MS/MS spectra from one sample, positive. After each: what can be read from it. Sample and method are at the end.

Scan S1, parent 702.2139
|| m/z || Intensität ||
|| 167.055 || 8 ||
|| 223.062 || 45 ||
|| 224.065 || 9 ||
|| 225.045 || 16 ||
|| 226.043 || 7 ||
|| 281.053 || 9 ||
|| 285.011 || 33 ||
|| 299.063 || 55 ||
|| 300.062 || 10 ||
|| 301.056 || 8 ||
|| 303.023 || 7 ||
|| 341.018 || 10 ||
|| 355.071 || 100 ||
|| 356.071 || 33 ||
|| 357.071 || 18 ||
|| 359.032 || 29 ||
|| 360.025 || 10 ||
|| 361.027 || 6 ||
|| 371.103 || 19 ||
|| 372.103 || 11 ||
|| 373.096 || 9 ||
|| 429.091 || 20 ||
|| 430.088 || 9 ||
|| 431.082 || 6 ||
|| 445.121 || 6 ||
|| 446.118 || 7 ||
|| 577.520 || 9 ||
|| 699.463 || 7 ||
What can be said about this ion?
Reads as siloxane background ion. Eluted at 10.0 min.

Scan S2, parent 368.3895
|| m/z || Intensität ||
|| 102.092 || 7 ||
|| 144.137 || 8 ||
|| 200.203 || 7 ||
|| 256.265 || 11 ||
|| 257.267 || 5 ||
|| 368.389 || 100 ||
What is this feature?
Composition C24H50NO+; not identified further. This scan alone may not settle the call. Eluted at 10.3 min.

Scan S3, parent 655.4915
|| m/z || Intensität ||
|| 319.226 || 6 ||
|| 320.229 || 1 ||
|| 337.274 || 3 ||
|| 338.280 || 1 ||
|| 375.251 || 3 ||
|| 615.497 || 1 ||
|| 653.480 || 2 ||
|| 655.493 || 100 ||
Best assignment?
C39H68NaO6+; most likely C39H68O6 as [M+Na]+. No structure assigned. Likely class: Glycerolipids. Eluted at 10.4 min.

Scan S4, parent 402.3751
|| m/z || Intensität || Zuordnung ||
|| 129.020 || 8 ||  ||
|| 132.080 || 13 ||  ||
|| 133.089 || 6 ||  ||
|| 150.091 || 94 || C9H12NO+ ||
|| 151.095 || 12 ||  ||
|| 185.079 || 6 ||  ||
|| 402.374 || 100 || C27H48NO+ (precursor) ||
Best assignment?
Ion formula probably C27H48NO+. This scan alone may not settle the call. Eluted at 10.5 min.

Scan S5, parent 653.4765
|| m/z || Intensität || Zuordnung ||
|| 259.207 || 1 || C18H27O+ ||
|| 317.210 || 7 ||  ||
|| 318.213 || 2 ||  ||
|| 337.273 || 2 ||  ||
|| 373.235 || 3 ||  ||
|| 411.366 || 1 ||  ||
|| 615.502 || 1 ||  ||
|| 651.466 || 2 ||  ||
|| 653.476 || 100 || C39H66NaO6+ (precursor) ||
Annotation?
Ion formula probably C39H66NaO6+. Eluted at 10.5 min.

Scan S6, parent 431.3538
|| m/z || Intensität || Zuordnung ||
|| 137.059 || 13 ||  ||
|| 147.081 || 4 || C10H11O+ ||
|| 151.076 || 61 || C9H11O2+ ||
|| 159.080 || 5 || C11H11O+ ||
|| 161.060 || 11 || C10H9O2+ ||
|| 161.094 || 5 ||  ||
|| 165.055 || 35 || C9H9O3+ ||
|| 165.091 || 31 || C10H13O2+ ||
|| 167.070 || 100 || C9H11O3+ ||
|| 168.076 || 10 ||  ||
|| 175.079 || 8 ||  ||
|| 175.114 || 7 ||  ||
|| 177.087 || 9 ||  ||
|| 179.070 || 10 || C10H11O3+ ||
|| 179.107 || 6 || C11H15O2+ ||
|| 181.088 || 7 ||  ||
|| 188.087 || 5 ||  ||
|| 189.092 || 11 || C12H13O2+ ||
|| 191.071 || 5 || C11H11O3+ ||
|| 192.077 || 7 ||  ||
|| 193.086 || 17 || C11H13O3+ ||
|| 195.103 || 6 ||  ||
|| 203.109 || 9 ||  ||
|| 207.102 || 21 || C12H15O3+ ||
|| 217.123 || 5 || C14H17O2+ ||
|| 221.118 || 12 || C13H17O3+ ||
|| 429.333 || 6 ||  ||
|| 431.356 || 12 || C28H47O3+ (precursor) ||
Which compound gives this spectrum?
C28H47O3+; most likely C28H46O3 as [M+H]+. No structure assigned. Eluted at 10.6 min.
Chance of each structure for C28H46O3 [M+H]+: CC1=C(C)C2=C(CCC(C)(CCCC(C)CCCC(C)CCCC(C)C)O2)C(=O)C1=O: 11%; CC(=CCC1=C(O)C(C)=C(C)C(=O)C1=O)CCCC(C)CCCC(C)CCCC(C)C: 6%; Cc1c(O)cc2c(c1C)OC(C)(CCCC(C)CCCC(C)CCCC(C)C)CC2=O: 5%; Cc1c(O)cc2c(c1C=O)OC(C)(CCCC(C)CCCC(C)CCCC(C)C)CC2: 3%; other: 75%

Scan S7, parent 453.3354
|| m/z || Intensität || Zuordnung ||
|| 187.003 || 3 ||  ||
|| 187.037 || 100 || C9H8NaO3+ ||
|| 188.040 || 13 ||  ||
|| 205.044 || 6 ||  ||
|| 453.336 || 17 || C28H46NaO3+ (precursor) ||
What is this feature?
Ion formula probably C28H46NaO3+. Eluted at 10.6 min.
Chance of each structure for C28H46O3 [M+Na]+: Cc1c(O)cc2c(c1C=O)OC(C)(CCCC(C)CCCC(C)CCCC(C)C)CC2: 11%; Cc1cc(O)c(C=O)c2c1OC(C)(CCCC(C)CCCC(C)CCCC(C)C)CC2: 10%; CC(=O)c1c(O)ccc2c1OC(C)(CCCC(C)CCCC(C)CCCC(C)C)CC2: 6%; CC(=O)c1cc2c(cc1O)OC(C)(CCCC(C)CCCC(C)CCCC(C)C)CC2: 4%; other: 69%

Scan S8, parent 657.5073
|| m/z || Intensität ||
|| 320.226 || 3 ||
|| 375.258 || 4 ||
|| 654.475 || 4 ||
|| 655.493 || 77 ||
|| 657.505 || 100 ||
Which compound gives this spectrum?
Ion formula probably C39H70NaO6+. Eluted at 10.8 min.

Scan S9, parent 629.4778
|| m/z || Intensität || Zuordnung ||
|| 95.089 || 5 ||  ||
|| 109.101 || 5 || C8H13+ ||
|| 147.119 || 5 ||  ||
|| 163.148 || 6 || C12H19+ ||
|| 179.141 || 12 || C10H20NaO+ ||
|| 277.211 || 8 ||  ||
|| 317.206 || 10 ||  ||
|| 337.274 || 10 ||  ||
|| 339.288 || 7 ||  ||
|| 351.249 || 5 || C19H36NaO4+ ||
|| 615.507 || 15 ||  ||
|| 629.474 || 100 || C37H66NaO6+ (precursor) ||
What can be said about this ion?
Ion formula probably C37H66NaO6+. Eluted at 10.8 min.

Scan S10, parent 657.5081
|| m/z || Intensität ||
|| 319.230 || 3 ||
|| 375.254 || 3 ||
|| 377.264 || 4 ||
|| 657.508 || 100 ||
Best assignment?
Ion formula probably C39H70NaO6+. This scan alone may not settle the call. Eluted at 11.2 min.

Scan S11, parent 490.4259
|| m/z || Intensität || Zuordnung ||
|| 111.118 || 4 ||  ||
|| 135.084 || 5 ||  ||
|| 147.075 || 5 ||  ||
|| 149.098 || 10 ||  ||
|| 153.093 || 6 ||  ||
|| 165.090 || 49 || C10H13O2+ ||
|| 166.095 || 8 ||  ||
|| 207.102 || 100 || C12H15O3+ ||
|| 208.104 || 16 ||  ||
|| 431.392 || 7 ||  ||
|| 473.393 || 6 ||  ||
|| 487.358 || 5 ||  ||
Which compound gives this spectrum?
[M+NH4]+ of C31H52O3; a weak lead is alpha-TOCHOPHERYL ACETATE, CC(=O)Oc1c(C)c(C)c2c(c1C)CCC(C)(CCCC(C)CCCC(C)CCCC(C)C)O2 or something close to it. This ion alone may not settle the call. Eluted at 11.5 min.

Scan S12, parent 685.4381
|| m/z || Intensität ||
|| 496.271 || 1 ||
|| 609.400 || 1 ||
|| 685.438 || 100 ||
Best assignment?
Ion formula probably C42H63NaO4P+. This ion alone may not settle the call. Eluted at 11.8 min.

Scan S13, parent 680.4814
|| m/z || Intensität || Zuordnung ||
|| 117.089 || 7 ||  ||
|| 313.201 || 8 ||  ||
|| 380.247 || 17 || C22H37O3P+• ||
|| 380.750 || 6 ||  ||
|| 389.254 || 9 ||  ||
|| 409.264 || 16 ||  ||
|| 438.292 || 19 ||  ||
|| 438.785 || 7 ||  ||
|| 439.206 || 26 || C26H32O4P+ ||
|| 447.295 || 10 ||  ||
|| 467.312 || 17 ||  ||
|| 467.813 || 9 ||  ||
|| 495.268 || 100 || C30H40O4P+ ||
|| 496.269 || 40 ||  ||
|| 496.333 || 16 ||  ||
|| 505.336 || 12 ||  ||
|| 525.350 || 11 || C33H50O3P+ ||
|| 551.329 || 99 || C34H48O4P+ ||
|| 552.334 || 42 ||  ||
|| 553.341 || 8 || C34H50O4P+ ||
|| 554.374 || 6 || C34H53NO3P+ ||
|| 607.393 || 98 || C38H56O4P+ loss of C4H11N ||
|| 608.394 || 46 ||  ||
|| 609.406 || 9 || C38H58O4P+ loss of C4H9N ||
|| 621.416 || 12 ||  ||
|| 663.456 || 66 || C42H64O4P+ loss of NH3 ||
|| 664.460 || 37 || C42H65O4P+• ||
|| 665.455 || 6 ||  ||
What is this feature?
Likely Tris(2,4-di-tert-butylphenyl)phosphate, CC(C)(C)c1ccc(OP(=O)(Oc2ccc(C(C)(C)C)cc2C(C)(C)C)Oc2ccc(C(C)(C)C)cc2C(C)(C)C)c(C(C)(C)C)c1 (C42H63O4P, [M+NH4]+). Eluted at 11.8 min.
Chance of each structure for C42H63O4P [M+NH4]+: Tris(2,4-di-tert-butylphenyl)phosphate, CC(C)(C)c1ccc(OP(=O)(Oc2ccc(C(C)(C)C)cc2C(C)(C)C)Oc2ccc(C(C)(C)C)cc2C(C)(C)C)c(C(C)(C)C)c1: 77%; other: 23%

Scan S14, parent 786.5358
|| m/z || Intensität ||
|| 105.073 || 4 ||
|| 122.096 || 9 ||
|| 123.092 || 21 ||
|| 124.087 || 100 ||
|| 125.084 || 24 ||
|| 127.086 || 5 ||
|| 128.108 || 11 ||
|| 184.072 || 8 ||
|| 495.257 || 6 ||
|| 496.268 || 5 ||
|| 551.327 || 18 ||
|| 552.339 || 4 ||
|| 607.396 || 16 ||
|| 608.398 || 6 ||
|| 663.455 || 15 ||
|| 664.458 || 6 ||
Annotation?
Fragments with one fitting formula: 128.108 C7H14NO+, 123.092 C7H11N2+, 122.096 C8H12N+. No confident formula. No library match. Eluted at 11.8 min.

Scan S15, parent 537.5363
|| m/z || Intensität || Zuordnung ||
|| 281.295 || 12 || C18H37N2+ ||
|| 282.280 || 100 || C18H36NO+ ||
|| 283.284 || 20 ||  ||
|| 299.307 || 16 || C18H39N2O+ ||
Which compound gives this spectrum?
[M+H]+ of C34H68N2O2; a weak lead is N-[2-(hexadecanoylamino)ethyl]hexadecanamide, CCCCCCCCCCCCCCCC(=O)NCCNC(=O)CCCCCCCCCCCCCCC or something close to it. Eluted at 12.0 min.
Chance of each structure for C34H68N2O2 [M+H]+: N-[2-(hexadecanoylamino)ethyl]hexadecanamide, CCCCCCCCCCCCCCCC(=O)NCCNC(=O)CCCCCCCCCCCCCCC: 68%; other: 32%

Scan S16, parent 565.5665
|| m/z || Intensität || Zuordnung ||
|| 281.295 || 16 || C18H37N2+ ||
|| 282.279 || 100 || C18H36NO+ ||
|| 283.280 || 15 ||  ||
|| 299.307 || 19 || C18H39N2O+ ||
|| 300.306 || 8 ||  ||
|| 309.323 || 14 ||  ||
|| 310.312 || 93 || C20H40NO+ ||
|| 311.315 || 21 ||  ||
|| 312.316 || 4 ||  ||
|| 327.339 || 20 || C20H43N2O+ ||
|| 565.564 || 9 || C36H73N2O2+ (precursor) ||
What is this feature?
Likely N-[2-(hexadecanoylamino)ethyl]octadecanamide, CCCCCCCCCCCCCCCCCC(=O)NCCNC(=O)CCCCCCCCCCCCCCC or a close isomer (C36H72N2O2, [M+H]+). Likely class: Fatty Acyls. Eluted at 13.1 min.
Chance of each structure for C36H72N2O2 [M+H]+: N-[2-(hexadecanoylamino)ethyl]octadecanamide, CCCCCCCCCCCCCCCCCC(=O)NCCNC(=O)CCCCCCCCCCCCCCC: 73%; other: 27%

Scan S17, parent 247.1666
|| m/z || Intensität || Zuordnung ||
|| 107.061 || 5 || C6H7N2+ ||
|| 124.087 || 100 || C6H10N3+ ||
|| 125.088 || 7 ||  ||
|| 135.093 || 5 || C8H11N2+ ||
|| 148.086 || 31 ||  ||
|| 165.112 || 11 ||  ||
Annotation?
Ion formula probably C12H19N6+. Eluted at 13.2 min.

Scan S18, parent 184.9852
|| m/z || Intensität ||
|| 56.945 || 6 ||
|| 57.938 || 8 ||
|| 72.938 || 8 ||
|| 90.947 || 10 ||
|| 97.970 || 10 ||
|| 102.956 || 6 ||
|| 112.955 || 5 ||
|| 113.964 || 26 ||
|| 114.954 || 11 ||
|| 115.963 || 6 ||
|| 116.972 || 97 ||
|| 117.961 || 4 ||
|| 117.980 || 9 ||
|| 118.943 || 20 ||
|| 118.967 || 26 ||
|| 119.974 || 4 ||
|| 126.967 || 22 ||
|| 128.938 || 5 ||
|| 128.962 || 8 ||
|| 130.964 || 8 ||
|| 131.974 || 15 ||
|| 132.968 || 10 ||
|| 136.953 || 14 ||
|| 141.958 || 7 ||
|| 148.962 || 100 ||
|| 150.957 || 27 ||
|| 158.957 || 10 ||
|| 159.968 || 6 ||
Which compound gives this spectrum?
Reads as inorganic or metal-containing ion. Eluted at 13.3 min.

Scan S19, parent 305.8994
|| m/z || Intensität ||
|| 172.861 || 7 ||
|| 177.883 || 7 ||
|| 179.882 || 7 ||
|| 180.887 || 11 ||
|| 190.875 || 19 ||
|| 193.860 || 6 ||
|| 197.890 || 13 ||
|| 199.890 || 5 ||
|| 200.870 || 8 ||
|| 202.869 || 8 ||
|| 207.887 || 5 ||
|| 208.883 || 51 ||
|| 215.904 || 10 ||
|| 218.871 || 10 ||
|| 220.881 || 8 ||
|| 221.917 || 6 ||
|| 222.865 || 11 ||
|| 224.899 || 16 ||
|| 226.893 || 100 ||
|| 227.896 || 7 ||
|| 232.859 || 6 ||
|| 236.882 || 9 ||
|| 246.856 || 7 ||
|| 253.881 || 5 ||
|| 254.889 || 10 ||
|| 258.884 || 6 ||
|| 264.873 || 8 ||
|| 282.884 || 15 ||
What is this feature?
Reads as inorganic or metal-containing ion. Eluted at 13.3 min.

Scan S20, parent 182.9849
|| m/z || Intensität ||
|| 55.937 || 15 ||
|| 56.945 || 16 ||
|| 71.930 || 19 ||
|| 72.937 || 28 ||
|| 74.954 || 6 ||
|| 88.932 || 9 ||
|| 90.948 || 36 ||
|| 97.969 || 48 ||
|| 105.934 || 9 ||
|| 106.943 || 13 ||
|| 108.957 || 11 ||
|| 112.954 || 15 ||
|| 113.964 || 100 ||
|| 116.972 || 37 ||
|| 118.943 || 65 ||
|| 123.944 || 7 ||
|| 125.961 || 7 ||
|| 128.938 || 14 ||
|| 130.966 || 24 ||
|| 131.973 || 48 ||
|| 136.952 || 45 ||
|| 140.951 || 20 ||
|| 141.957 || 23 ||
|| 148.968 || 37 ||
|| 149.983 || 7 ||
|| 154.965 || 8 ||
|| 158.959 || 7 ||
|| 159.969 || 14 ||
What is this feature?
Reads as inorganic or metal-containing ion. Eluted at 13.4 min.

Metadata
Source given for the study: food metagenome
Instrument: maXis
Method: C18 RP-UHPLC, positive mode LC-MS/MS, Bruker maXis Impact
Material: Grain_mixtures_zoo_foods_soy_base
Food description: High Cu herbivore pellet
Extract: ethanol
Dataset: GFOP - Food - Plate22 grain complex
Repository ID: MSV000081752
